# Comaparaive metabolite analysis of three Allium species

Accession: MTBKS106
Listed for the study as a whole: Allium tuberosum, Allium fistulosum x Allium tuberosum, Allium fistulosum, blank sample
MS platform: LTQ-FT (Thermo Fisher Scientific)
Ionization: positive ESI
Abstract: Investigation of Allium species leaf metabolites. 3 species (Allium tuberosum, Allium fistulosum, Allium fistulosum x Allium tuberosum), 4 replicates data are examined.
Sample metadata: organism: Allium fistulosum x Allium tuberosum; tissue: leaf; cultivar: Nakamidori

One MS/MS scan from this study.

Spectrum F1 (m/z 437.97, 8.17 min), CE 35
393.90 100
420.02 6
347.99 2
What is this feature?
Likely inorganic or metal-containing ion. This scan alone may not settle the call.
